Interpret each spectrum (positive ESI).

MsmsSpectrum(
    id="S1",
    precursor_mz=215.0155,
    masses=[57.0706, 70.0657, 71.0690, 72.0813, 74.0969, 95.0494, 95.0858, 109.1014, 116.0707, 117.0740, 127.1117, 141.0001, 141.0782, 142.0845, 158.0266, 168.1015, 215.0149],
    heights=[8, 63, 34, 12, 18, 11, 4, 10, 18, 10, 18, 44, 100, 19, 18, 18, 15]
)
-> No formula scored well. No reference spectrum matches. Retention time: 2.6 min. Energy setting: 30.

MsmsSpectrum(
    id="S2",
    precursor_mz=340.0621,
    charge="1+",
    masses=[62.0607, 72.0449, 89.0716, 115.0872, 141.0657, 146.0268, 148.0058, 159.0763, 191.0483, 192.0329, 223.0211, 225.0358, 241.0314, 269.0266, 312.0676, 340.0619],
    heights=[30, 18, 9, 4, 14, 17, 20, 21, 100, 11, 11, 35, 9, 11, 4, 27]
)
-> By mass alone: 89.0716 C3H9N2O+, 72.0449 C3H6NO+, 62.0607 C2H8NO+. Formula candidates: C10H18N3O6S2+ 0.25. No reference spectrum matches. Retention time: 3.1 min. Energy setting: 30.

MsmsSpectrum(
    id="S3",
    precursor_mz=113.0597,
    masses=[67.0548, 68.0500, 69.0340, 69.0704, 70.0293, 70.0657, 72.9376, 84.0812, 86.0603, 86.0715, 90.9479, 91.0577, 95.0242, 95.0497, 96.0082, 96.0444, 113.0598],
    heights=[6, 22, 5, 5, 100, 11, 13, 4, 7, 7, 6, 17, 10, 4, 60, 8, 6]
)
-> By mass alone: 70.0293 C3H4NO+, 68.0500 C4H6N+, 67.0548 C5H7+. No formula scored well. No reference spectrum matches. The spectrum may be mixed. Retention time: 2.6 min. Energy setting: 30.

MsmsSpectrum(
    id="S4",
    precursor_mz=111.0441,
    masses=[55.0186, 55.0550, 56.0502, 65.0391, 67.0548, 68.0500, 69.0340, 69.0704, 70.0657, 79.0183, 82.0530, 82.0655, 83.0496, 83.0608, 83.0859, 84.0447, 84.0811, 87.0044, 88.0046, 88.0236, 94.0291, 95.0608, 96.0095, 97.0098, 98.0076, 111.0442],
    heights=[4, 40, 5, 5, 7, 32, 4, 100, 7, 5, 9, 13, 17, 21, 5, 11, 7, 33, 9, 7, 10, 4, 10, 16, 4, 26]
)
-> Ion C6H7O2+, likely [M+H]+ of C6H6O2; structure open. Some main peaks are unassigned, so the spectrum may be mixed. The spectrum may be mixed. Retention time: 2.6 min. Energy setting: 30.

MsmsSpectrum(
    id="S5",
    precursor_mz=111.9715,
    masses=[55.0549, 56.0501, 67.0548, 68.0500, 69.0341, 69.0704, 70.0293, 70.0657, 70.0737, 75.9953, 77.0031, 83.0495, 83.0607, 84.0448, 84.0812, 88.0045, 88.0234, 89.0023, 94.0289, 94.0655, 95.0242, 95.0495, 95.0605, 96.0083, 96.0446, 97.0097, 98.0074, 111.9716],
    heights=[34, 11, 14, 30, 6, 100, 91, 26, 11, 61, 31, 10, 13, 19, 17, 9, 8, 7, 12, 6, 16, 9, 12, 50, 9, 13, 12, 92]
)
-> Mass differences fit HCl to 75.9953. No formula scored well. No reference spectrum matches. The spectrum may be mixed. Retention time: 4.8 min. Energy setting: 30.

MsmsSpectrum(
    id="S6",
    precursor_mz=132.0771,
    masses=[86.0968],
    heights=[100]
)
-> Best ion formula, uncertain: C4H10N3O2+. Some main peaks are unassigned, so the spectrum may be mixed. The spectrum may be mixed. Retention time: 3.1 min. Energy setting: 30.

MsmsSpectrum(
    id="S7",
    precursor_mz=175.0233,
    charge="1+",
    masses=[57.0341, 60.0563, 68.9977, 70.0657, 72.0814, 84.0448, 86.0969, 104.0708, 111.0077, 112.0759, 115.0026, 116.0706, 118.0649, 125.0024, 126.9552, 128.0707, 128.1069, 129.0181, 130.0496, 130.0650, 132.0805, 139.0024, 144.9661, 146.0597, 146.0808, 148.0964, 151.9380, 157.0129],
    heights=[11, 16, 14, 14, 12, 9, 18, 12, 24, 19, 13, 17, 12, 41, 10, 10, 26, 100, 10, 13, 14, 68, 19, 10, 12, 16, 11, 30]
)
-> Mass differences fit H2O to 157.0129, 2 H2O to 139.0024, CH2O2 to 129.0181, CH2O2 + H2O to 111.0077. By mass alone: 115.0026 C4H3O4+, 111.0077 C5H3O3+, 57.0341 C3H5O+. No formula scored well. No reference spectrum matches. Retention time: 2.7 min. Energy setting: 30.

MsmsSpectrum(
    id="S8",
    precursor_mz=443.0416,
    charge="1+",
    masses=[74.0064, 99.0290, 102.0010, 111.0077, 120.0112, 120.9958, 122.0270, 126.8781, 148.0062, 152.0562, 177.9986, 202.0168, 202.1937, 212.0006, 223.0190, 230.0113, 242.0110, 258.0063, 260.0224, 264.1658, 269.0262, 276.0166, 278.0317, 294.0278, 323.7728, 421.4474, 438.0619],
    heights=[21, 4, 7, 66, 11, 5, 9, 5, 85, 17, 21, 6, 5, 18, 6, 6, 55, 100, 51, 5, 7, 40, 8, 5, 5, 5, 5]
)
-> By mass alone: 111.0077 C5H3O3+. Formula candidates: C13H19N2O11S2+ 0.41. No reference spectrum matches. Retention time: 4.8 min. Energy setting: 30.

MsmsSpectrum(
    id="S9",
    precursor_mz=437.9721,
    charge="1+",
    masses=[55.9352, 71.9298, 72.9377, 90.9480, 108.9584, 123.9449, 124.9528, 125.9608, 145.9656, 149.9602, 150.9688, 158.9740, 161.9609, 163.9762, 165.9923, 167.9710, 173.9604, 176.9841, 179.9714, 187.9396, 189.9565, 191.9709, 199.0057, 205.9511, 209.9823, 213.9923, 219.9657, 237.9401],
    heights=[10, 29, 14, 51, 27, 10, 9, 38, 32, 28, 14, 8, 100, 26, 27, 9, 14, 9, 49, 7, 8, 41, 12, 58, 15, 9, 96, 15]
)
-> Likely inorganic or metal-containing ion. Retention time: 2.7 min. Energy setting: 30.

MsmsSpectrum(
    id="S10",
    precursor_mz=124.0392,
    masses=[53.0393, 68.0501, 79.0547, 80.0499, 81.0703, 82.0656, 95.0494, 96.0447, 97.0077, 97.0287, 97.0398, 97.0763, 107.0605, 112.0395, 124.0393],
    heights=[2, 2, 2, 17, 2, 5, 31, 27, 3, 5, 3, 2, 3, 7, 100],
    assignment=["C4H5+ loss of C2HNO2", "C4H6N+ loss of C2O2", "", "C5H6N+ loss of CO2", "", "", "", "C5H6NO+ loss of CO", "", "C5H5O2+ loss of HCN", "", "", "", "", "C6H6NO2+ (precursor)"]
)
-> Ion formula C6H6NO2+; adduct and structure open. Retention time: 3.7 min. Energy setting: 30.
Ranked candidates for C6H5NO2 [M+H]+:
nicotinic acid, O=C(O)c1cccnc1, p=0.30
none of these, p=0.70

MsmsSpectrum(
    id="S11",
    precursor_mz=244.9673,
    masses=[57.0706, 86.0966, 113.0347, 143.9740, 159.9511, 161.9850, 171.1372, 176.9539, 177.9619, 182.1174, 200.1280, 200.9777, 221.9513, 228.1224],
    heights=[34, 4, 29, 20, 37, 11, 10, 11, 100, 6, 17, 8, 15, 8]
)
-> Likely inorganic or metal-containing ion. Retention time: 3.8 min. Energy setting: 30.

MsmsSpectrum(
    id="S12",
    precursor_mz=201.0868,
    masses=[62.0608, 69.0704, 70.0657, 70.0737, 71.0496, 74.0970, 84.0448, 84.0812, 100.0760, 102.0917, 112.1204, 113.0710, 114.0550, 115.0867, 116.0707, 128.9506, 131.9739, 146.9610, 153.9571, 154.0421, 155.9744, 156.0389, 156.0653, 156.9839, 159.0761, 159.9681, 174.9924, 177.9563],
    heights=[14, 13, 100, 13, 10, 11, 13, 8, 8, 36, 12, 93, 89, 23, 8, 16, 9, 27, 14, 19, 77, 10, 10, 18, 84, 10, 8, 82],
    assignment=["C2H8NO+", "C5H9+", "C4H8N+", "", "C4H7O+", "", "C4H6NO+", "C5H10N+", "C5H10NO+", "C5H12NO+ loss of C3HNO3", "", "C5H9N2O+ loss of C3H4O3", "C5H8NO2+ loss of C3H5NO2", "C5H11N2O+ loss of C3H2O3", "C5H10NO2+ loss of C3H3NO2", "", "", "", "", "", "", "", "C7H10NO3+ loss of CH3NO", "", "C6H11N2O3+ loss of C2H2O", "", "", ""]
)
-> Best ion formula, uncertain: C8H13N2O4+. Likely class: Carboxylic acids and derivatives. Retention time: 3.2 min. Energy setting: 30.
Ranked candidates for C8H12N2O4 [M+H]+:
Dihydroclavaminic acid, NCCC1OC2CC(=O)N2C1C(=O)O, p=0.09
NC(CC1CN2C(=O)CC2O1)C(=O)O, p=0.03
none of these, p=0.88

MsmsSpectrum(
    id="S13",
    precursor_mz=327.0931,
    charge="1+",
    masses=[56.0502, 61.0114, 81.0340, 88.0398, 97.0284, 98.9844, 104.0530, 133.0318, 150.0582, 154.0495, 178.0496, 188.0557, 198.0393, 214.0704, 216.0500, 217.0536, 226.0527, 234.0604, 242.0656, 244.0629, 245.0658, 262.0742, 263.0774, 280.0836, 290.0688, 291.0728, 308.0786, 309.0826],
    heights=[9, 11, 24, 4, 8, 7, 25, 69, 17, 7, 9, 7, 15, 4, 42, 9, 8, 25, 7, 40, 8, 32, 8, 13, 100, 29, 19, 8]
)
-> Ion C11H20NO8S+, likely [M+H]+ of C11H19NO8S; structure open. The selected precursor is its M+1 isotope peak. Retention time: 3.4 min. Energy setting: 30.

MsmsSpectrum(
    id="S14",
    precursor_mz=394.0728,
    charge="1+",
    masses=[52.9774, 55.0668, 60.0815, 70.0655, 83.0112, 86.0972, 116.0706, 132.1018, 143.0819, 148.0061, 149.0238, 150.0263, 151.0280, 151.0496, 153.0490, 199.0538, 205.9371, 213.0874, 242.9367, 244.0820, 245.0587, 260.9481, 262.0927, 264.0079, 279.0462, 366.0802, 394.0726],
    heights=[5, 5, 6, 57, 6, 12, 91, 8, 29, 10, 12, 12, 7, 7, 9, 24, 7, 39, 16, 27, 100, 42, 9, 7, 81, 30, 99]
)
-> By mass alone: 143.0819 C6H11N2O2+, 132.1018 C6H14NO2+, 116.0706 C5H10NO2+, 86.0972 C5H12N+, 70.0655 C4H8N+. No formula scored well. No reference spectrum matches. Retention time: 3.2 min. Energy setting: 30.

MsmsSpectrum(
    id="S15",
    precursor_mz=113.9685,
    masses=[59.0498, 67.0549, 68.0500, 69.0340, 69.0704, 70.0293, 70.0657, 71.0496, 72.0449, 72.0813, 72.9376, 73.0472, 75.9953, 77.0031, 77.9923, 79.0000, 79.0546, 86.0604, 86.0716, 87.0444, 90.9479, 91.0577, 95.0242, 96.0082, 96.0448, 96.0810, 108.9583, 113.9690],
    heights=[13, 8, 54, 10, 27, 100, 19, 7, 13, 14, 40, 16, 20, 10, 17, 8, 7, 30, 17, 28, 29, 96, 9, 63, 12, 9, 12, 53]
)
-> No formula scored well. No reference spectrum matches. The spectrum may be mixed. Retention time: 4.8 min. Energy setting: 30.

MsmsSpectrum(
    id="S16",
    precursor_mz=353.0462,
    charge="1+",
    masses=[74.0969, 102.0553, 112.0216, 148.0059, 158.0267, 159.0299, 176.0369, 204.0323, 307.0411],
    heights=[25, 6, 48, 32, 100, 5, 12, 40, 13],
    assignment=["C4H12N+", "C4H8NO2+", "C5H6NS+", "C4H6NO3S+", "C6H8NO2S+", "", "C6H10NO3S+", "C7H10NO4S+", "C10H15N2O5S2+ loss of CH2O2"]
)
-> Ion C11H17N2O7S2+, likely [M+H]+ of C11H16N2O7S2; structure open. Retention time: 4.7 min. Energy setting: 30.

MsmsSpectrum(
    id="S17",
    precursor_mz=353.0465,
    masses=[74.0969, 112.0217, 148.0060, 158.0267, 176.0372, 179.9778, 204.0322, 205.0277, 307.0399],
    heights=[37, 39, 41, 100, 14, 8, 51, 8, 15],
    assignment=["C4H12N+", "C5H6NS+", "C4H6NO3S+", "C6H8NO2S+", "C6H10NO3S+", "C4H6NO3S2+", "C7H10NO4S+", "C6H9N2O4S+", ""]
)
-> Ion C11H17N2O7S2+, likely [M+H]+ of C11H16N2O7S2; structure open. Retention time: 3.4 min. Energy setting: 30.

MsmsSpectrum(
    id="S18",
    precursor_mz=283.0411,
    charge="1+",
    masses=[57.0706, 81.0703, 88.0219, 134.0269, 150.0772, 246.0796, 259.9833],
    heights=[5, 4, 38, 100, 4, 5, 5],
    assignment=["C4H9+", "C6H9+", "C3H6NS+", "C4H8NO2S+", "C5H12NO4+", "", ""]
)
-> Best ion formula, uncertain: C8H15N2O5S2+. Retention time: 3.3 min. Energy setting: 30.

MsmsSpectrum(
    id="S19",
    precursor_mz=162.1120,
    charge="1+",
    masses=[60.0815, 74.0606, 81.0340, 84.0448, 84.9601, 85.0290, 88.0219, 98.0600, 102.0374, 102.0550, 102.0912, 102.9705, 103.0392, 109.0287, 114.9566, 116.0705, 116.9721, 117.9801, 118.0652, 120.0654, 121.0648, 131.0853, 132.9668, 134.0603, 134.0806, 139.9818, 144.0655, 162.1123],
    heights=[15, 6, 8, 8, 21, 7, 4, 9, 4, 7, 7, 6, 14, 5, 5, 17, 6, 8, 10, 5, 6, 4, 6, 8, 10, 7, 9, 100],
    assignment=["C3H10N+", "C3H8NO+ loss of C4H8O2", "C5H5O+ loss of C2H11NO2", "C4H6NO+ loss of C3H10O2", "", "C4H5O2+ loss of C3H11NO", "", "C5H8NO+ loss of C2H8O2", "", "C4H8NO2+ loss of C3H8O", "C5H12NO+ loss of C2H4O2", "", "C4H7O3+ loss of C3H9N", "", "", "C5H10NO2+ loss of C2H6O", "", "", "", "C4H10NO3+ loss of C3H6", "", "", "", "", "C5H12NO3+ loss of C2H4", "", "", "C7H16NO3+ (precursor)"]
)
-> Best ion formula, uncertain: C7H16NO3+. The spectrum may be mixed. Retention time: 2.6 min. Energy setting: 30.

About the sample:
Organism: Mus musculus
Mass spectrometer: Thermo Q Exactive Orbitrap
Sample metadata: time: day 21 after surgery; method: positive mode; treatment: unilateral ischemia-reperfusion (UIR); material: kidney; strain: C57BL/6; fg-4592(10 mg/kg): 10
Data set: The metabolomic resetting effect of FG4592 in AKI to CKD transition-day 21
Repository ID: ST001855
